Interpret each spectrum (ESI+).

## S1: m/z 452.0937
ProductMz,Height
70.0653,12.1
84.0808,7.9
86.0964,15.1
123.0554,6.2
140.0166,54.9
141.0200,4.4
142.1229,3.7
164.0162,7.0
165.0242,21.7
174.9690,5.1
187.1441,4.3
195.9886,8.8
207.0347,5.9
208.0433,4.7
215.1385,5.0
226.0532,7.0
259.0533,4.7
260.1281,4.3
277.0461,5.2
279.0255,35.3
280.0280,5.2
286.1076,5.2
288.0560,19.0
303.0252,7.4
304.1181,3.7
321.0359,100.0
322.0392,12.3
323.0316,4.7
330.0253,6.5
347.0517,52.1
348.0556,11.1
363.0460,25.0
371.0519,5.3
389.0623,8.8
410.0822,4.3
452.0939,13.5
By mass alone: 123.0554 C6H7N2O+, 86.0964 C5H12N+, 84.0808 C5H10N+, 70.0653 C4H8N+. Formula candidates: C19H22N3O6S2+ 0.49. Retention 2.4 min.

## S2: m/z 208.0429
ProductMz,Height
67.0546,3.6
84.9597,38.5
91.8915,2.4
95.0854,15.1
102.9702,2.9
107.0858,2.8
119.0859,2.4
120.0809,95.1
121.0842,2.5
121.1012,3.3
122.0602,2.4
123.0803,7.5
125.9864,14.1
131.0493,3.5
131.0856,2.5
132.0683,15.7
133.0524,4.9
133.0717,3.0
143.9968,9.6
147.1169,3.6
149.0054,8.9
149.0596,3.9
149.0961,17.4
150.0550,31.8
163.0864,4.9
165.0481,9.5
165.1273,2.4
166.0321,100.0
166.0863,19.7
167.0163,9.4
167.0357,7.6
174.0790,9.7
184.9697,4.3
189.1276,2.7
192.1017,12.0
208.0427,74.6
Tentative composition C10H10NO2S+. Estimated probability 0.53. Retention 2.4 min.
Peak assignments: 208.0427 C10H10NO2S+ (precursor); 167.0163 C8H7O2S+ (C2H3N lost); 166.0321 C8H8NOS+ (C2H2O lost); 150.0550 C8H8NO2+ (C2H2S lost); 149.0054 C8H5OS+ (C2H5NO lost); 120.0809 C8H10N+ (C2O2S lost)

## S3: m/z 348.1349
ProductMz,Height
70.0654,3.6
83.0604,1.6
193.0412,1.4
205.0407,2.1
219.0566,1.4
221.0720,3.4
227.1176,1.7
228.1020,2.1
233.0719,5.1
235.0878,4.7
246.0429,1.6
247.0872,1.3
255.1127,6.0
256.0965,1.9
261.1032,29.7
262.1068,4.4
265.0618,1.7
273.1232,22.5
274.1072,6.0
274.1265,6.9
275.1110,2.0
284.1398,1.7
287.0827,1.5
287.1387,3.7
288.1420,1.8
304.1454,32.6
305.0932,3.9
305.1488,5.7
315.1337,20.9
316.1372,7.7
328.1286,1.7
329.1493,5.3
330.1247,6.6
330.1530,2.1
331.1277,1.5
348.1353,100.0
C17H19FN3O4+; most likely C17H18FN3O4 as [M+H]+. No structure assigned. A better scan would help confirm this. Estimated probability 0.90. Retention 2.6 min.
Peak assignments: 348.1353 C17H19FN3O4+ (precursor); 330.1247 C17H17FN3O3+ (H2O lost); 328.1286 C17H18N3O4+ (HF lost); 315.1337 C17H19N2O4+ (FN lost); 305.0932 C15H14FN2O4+ (C2H5N lost); 304.1454 C16H19FN3O2+ (CO2 lost); 287.1387 C16H19N2O3+ (CFNO lost); 287.0827 C15H12FN2O3+ (C2H7NO lost); 274.1072 C15H16NO4+ (C2H3FN2 lost); 273.1232 C15H17N2O3+ (C2H2FNO lost); 265.0618 C12H10FN2O4+ (C5H9N lost); 256.0965 C15H14NO3+ (C2H5FN2O lost); 255.1127 C15H15N2O2+ (C2H4FNO2 lost); 235.0878 C12H12FN2O2+ (C5H7NO2 lost); 228.1020 C14H14NO2+ (C3H5FN2O2 lost); 227.1176 C14H15N2O+ (C3H4FNO3 lost); 219.0566 C11H8FN2O2+ (C6H11NO2 lost); 205.0407 C10H6FN2O2+ (C7H13NO2 lost); 193.0412 C9H6FN2O2+ (C8H13NO2 lost); 83.0604 C4H7N2+; 70.0654 C4H8N+
Possible structures for C17H18FN3O4 [M+H]+ (probability): Ofloxacin impurity e, CC1COc2c(N3CCNCC3)c(F)cc3c(=O)c(C(=O)O)cn1c23 37%; O=C(O)c1cn(C2CC2)c2c(O)c(N3CCNCC3)c(F)cc2c1=O 22%; other 41%

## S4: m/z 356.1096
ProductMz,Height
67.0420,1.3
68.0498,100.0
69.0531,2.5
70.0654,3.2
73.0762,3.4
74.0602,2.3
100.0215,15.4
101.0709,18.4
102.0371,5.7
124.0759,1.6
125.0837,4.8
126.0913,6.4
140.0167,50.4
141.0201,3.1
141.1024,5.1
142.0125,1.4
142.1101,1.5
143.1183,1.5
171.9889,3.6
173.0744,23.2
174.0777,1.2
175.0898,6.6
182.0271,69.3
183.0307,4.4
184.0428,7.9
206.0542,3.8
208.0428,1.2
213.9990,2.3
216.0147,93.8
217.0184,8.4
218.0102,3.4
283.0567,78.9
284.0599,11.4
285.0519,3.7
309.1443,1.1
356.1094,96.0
Tentative composition C15H22N3O3S2+. Estimated probability 0.70. Retention 2.4 min.
Peak assignments: 356.1094 C15H22N3O3S2+ (precursor); 283.0567 C12H15N2O2S2+ (C3H7NO lost); 216.0147 C8H10NO2S2+ (C7H12N2O lost); 184.0428 C8H10NO2S+ (C7H12N2OS lost); 182.0271 C8H8NO2S+ (C7H14N2OS lost); 175.0898 C7H15N2OS+ (C8H7NO2S lost); 173.0744 C7H13N2OS+ (C8H9NO2S lost); 141.1024 C7H13N2O+; 140.0167 C6H6NOS+; 126.0913 C7H12NO+; 102.0371 C4H8NS+; 101.0709 C4H9N2O+; 100.0215 C4H6NS+; 68.0498 C4H6N+

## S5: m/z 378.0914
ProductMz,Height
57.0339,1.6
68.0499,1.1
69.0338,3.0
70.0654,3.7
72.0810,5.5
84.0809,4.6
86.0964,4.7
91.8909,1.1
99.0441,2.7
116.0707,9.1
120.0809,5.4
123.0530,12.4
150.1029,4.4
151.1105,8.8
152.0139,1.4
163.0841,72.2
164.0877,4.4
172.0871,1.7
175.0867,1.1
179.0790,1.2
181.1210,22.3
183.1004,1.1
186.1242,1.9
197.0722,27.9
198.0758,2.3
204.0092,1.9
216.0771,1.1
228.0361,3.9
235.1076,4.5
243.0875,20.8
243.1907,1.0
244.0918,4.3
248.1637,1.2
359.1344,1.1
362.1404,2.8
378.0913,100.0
By mass alone: 150.1029 C8H12N3+, 120.0809 C8H10N+, 116.0707 C5H10NO2+, 86.0964 C5H12N+, 84.0809 C5H10N+, 72.0810 C4H10N+, 70.0654 C4H8N+. Retention 2.4 min.

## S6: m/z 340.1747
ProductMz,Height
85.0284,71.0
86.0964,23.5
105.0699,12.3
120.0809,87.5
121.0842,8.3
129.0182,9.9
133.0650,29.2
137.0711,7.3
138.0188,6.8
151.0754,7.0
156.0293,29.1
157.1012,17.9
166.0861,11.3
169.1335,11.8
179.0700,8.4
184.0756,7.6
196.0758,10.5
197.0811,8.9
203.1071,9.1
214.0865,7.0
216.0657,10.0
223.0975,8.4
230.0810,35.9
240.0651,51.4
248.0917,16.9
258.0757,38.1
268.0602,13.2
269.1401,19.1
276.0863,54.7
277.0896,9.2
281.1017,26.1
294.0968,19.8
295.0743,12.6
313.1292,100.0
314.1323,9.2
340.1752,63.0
Tentative composition C17H26NO6+. A better scan would help confirm this. Retention 2.5 min.

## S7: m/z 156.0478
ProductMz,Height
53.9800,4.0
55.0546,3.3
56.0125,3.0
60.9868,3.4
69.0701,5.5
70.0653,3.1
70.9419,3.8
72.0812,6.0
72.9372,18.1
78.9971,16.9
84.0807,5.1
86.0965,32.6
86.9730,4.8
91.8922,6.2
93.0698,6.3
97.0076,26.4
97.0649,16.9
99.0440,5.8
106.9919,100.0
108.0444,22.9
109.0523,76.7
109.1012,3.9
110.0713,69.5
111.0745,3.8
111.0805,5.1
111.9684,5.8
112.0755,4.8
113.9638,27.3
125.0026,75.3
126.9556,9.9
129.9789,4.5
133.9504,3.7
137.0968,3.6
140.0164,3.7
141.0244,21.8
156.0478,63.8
Ion formula C7H10NOS+; adduct and structure open. Possibly formed in the source. Retention 2.4 min.

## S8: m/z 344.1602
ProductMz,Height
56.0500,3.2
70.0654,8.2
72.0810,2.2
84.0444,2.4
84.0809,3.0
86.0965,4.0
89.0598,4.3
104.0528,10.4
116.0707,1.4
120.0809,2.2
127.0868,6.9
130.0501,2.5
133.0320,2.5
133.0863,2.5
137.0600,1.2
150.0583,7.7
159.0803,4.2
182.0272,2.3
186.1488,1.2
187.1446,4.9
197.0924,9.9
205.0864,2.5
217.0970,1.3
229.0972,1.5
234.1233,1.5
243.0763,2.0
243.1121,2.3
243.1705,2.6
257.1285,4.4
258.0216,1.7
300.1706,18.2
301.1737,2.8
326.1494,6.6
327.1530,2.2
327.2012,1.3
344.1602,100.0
C18H22N3O4+; most likely C18H21N3O4 as [M+H]+. No structure assigned. Estimated probability 0.74. Retention 2.5 min.
Peak assignments: 344.1602 C18H22N3O4+ (precursor); 326.1494 C18H20N3O3+ (H2O lost); 300.1706 C17H22N3O2+ (CO2 lost); 257.1285 C15H17N2O2+ (C3H5NO2 lost); 243.1121 C14H15N2O2+ (C4H7NO2 lost); 243.0763 C13H11N2O3+ (C5H11NO lost); 234.1233 C12H16N3O2+ (C6H6O2 lost); 229.0972 C13H13N2O2+ (C5H9NO2 lost); 217.0970 C12H13N2O2+ (C6H9NO2 lost); 205.0864 C12H13O3+ (C6H9N3O lost); 197.0924 C9H13N2O3+ (C9H9NO lost); 159.0803 C11H11O+ (C7H11N3O3 lost); 137.0600 C8H9O2+; 130.0501 C5H8NO3+; 127.0868 C6H11N2O+; 120.0809 C8H10N+; 116.0707 C5H10NO2+; 86.0965 C5H12N+; 84.0809 C5H10N+; 84.0444 C4H6NO+; 72.0810 C4H10N+; 70.0654 C4H8N+; 56.0500 C3H6N+
Possible structures for C18H21N3O4 [M+H]+ (probability): CC1COc2c(N3CCN(C)CC3)ccc3c(=O)c(C(=O)O)cn1c23 40%; CN1CCN(c2cc3c(cc2O)c(=O)c(C(=O)O)cn3C2CC2)CC1 (in silico) 3%; other 57%

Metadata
Sample origin: Homo sapiens
Acquired on: Q Exactive
Preparation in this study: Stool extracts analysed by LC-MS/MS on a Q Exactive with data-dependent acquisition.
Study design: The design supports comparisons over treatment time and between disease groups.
Material: feces
Clinical group: Crohn's disease
Time: week 0
Dataset: Untargeted Metabolomics Samples UCSD
